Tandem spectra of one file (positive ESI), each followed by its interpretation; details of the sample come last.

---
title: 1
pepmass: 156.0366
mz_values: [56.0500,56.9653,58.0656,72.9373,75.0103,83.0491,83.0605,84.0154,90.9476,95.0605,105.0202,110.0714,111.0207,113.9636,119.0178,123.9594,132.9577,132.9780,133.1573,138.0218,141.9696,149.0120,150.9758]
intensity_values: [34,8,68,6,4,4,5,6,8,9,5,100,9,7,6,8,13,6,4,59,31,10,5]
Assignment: Small ions: 95.0605 C5H7N2+. No confident formula. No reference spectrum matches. RT = 23 s

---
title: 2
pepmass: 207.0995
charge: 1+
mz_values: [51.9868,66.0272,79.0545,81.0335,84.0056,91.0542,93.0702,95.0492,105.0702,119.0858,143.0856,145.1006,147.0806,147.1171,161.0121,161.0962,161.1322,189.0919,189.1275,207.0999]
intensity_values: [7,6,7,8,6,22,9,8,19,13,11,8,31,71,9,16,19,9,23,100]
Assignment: Best ion formula, uncertain: C10H16NaO3+. This spectrum alone may not be enough to confirm it. RT = 199 s

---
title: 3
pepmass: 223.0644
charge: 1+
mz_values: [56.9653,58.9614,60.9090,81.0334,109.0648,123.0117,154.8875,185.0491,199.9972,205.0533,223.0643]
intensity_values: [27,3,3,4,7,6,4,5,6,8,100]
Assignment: Precursor loses H2O to 205.0533. Small ions: 109.0648 C7H9O+, 81.0334 C5H5O+. No confident formula. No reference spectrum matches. RT = 201 s

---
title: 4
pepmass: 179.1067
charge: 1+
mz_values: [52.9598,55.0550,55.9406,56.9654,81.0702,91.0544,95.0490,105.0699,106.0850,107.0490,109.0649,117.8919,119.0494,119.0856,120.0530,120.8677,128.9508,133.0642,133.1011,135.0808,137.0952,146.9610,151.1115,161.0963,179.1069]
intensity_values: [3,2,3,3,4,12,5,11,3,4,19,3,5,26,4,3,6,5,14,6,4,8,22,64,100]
ion: [null,null,null,null,"C6H9+ (C5H6O2 lost)","C7H7+ (C4H8O2 lost)","C6H7O+ (C5H8O lost)","C8H9+ (C3H6O2 lost)",null,"C7H7O+ (C4H8O lost)","C7H9O+ (C4H6O lost)",null,"C8H7O+ (C3H8O lost)","C9H11+ (C2H4O2 lost)",null,null,null,"C9H9O+ (C2H6O lost)","C10H13+ (CH2O2 lost)","C9H11O+ (C2H4O lost)","C9H13O+ (C2H2O lost)",null,"C10H15O+ (CO lost)","C11H13O+ (H2O lost)","C11H15O2+ precursor"]
Assignment: Ion C11H15O2+, likely [M+H]+ of C11H14O2; structure open. Estimated probability 0.72. RT = 217 s

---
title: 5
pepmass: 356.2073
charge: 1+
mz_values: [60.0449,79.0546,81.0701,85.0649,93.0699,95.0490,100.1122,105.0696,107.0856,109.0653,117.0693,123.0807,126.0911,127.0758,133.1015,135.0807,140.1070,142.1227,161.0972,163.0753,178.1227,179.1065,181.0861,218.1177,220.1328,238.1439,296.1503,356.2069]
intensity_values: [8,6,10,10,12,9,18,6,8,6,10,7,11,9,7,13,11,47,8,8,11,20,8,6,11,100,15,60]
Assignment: Tentative formulas, best first: C18H30NO6+, score 0.85. Under C18H30NO6+: peaks explained: 296.1503 C15H22NO5+, 238.1439 C13H20NO3+, 220.1328 C13H18NO2+, 181.0861 C10H13O3+, 179.1065 C11H15O2+, 178.1227 C11H16NO+, 163.0753 C10H11O2+, 135.0807 C9H11O+, 133.1015 C10H13+, 127.0758 C7H11O2+, 123.0807 C8H11O+, 117.0693 C9H9+, 109.0653 C7H9O+, 107.0856 C8H11+, 105.0696 C8H9+, 95.0490 C6H7O+, 93.0699 C7H9+, 85.0649 C5H9O+, 81.0701 C6H9+, 79.0546 C6H7+. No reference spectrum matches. RT = 253 s

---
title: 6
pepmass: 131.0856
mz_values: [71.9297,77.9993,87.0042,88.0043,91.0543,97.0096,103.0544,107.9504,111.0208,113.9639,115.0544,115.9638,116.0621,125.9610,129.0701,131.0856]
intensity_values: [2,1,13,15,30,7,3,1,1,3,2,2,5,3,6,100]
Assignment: Best ion formula, uncertain: C10H11+. RT = 330 s

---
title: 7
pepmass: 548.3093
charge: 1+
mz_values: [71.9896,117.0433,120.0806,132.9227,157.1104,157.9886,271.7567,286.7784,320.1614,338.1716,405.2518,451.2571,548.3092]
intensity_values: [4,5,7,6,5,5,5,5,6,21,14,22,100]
ion: [null,"C5H6N2Na+","C8H10N+",null,null,null,null,null,null,"C16H24N3O5+","C24H34N2NaO2+","C25H36N2NaO4+ (C5H7NO lost)","C30H43N3NaO5+ precursor"]
Assignment: Ion C30H43N3NaO5+, likely [M+Na]+ of C30H43N3O5; structure open. This ion alone may not settle the call. Estimated probability 0.79. RT = 348 s

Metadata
Source given for the study: environmental samples
Acquired on: Q Exactive
Method: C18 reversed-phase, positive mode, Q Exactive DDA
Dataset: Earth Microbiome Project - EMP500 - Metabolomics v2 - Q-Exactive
